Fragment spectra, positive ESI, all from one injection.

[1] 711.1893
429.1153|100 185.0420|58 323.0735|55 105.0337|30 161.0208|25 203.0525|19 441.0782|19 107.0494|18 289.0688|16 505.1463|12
Low-mass fragments fit 107.0494 C7H7O+. Elutes at 2.8 min.

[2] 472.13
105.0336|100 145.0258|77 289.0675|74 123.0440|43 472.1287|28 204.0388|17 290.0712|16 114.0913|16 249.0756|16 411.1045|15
Low-mass fragments fit 123.0440 C7H7O2+, 114.0913 C6H12NO+. Elutes at 2.8 min.

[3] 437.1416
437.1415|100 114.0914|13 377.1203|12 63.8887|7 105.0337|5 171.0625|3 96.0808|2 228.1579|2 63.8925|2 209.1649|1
Low-mass fragments fit 114.0914 C6H12NO+, 96.0808 C6H10N+. Elutes at 2.8 min.

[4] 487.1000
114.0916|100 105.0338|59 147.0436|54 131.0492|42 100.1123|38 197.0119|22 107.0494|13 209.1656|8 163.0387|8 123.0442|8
Low-mass fragments fit 123.0442 C7H7O2+, 114.0916 C6H12NO+, 107.0494 C7H7O+, 100.1123 C6H14N+. Elutes at 2.8 min.

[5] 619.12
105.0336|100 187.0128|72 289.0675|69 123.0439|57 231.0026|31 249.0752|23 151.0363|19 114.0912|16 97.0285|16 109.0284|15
Low-mass fragments fit 123.0439 C7H7O2+, 114.0912 C6H12NO+, 109.0284 C6H5O2+, 97.0285 C5H5O2+. Elutes at 2.8 min.

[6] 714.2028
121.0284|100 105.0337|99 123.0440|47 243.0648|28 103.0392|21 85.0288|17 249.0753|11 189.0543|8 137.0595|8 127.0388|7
Low-mass fragments fit 127.0388 C6H7O3+, 123.0440 C7H7O2+, 103.0392 C4H7O3+, 85.0288 C4H5O2+. Elutes at 2.8 min.

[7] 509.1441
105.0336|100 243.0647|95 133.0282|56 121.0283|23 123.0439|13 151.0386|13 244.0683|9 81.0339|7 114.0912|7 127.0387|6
Low-mass fragments fit 127.0387 C6H7O3+, 123.0439 C7H7O2+, 114.0912 C6H12NO+, 81.0339 C5H5O+. Elutes at 2.8 min.

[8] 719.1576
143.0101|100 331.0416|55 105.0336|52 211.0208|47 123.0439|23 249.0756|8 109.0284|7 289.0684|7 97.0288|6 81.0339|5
Low-mass fragments fit 123.0439 C7H7O2+, 109.0284 C6H5O2+, 97.0288 C5H5O2+, 81.0339 C5H5O+. Elutes at 2.8 min.

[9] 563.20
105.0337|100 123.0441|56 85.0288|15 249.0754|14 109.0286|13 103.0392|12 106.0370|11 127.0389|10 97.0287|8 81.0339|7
Low-mass fragments fit 127.0389 C6H7O3+, 123.0441 C7H7O2+, 109.0286 C6H5O2+, 103.0392 C4H7O3+, 97.0287 C5H5O2+, 85.0288 C4H5O2+, 81.0339 C5H5O+. Elutes at 2.9 min.

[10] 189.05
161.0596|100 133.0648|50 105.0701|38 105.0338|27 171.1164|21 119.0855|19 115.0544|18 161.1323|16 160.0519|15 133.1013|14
Low-mass fragments fit 115.0544 C9H7+. Elutes at 2.9 min.

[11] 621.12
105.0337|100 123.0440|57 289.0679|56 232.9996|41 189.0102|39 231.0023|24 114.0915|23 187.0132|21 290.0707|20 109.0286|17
Low-mass fragments fit 123.0440 C7H7O2+, 114.0915 C6H12NO+, 109.0286 C6H5O2+. Elutes at 2.9 min.

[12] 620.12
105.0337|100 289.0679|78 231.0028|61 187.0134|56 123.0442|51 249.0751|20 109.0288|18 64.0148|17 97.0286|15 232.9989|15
Low-mass fragments fit 123.0442 C7H7O2+, 109.0288 C6H5O2+, 97.0286 C5H5O2+. Elutes at 2.9 min.

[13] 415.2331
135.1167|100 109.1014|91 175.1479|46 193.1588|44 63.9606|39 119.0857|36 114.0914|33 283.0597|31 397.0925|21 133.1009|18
Low-mass fragments fit 135.1167 C10H15+, 133.1009 C10H13+, 119.0857 C9H11+, 114.0914 C6H12NO+, 109.1014 C8H13+. Elutes at 2.9 min.

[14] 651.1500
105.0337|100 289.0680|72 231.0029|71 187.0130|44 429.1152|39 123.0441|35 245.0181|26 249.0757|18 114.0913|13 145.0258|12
Low-mass fragments fit 123.0441 C7H7O2+, 114.0913 C6H12NO+. Elutes at 2.9 min.

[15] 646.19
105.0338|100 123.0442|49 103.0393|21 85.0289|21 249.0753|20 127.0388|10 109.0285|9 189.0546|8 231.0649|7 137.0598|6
Low-mass fragments fit 127.0388 C6H7O3+, 123.0442 C7H7O2+, 109.0285 C6H5O2+, 103.0393 C4H7O3+, 85.0289 C4H5O2+. Elutes at 2.9 min.

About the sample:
Organism: Euphorbiaceae
Mass spectrometer: Q-Exactive Plus
Preparation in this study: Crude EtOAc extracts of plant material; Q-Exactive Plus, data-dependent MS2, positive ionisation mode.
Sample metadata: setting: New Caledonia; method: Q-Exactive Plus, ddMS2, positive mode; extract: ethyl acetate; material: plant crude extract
Dataset: New Caledonian Euphorbiaceae part1
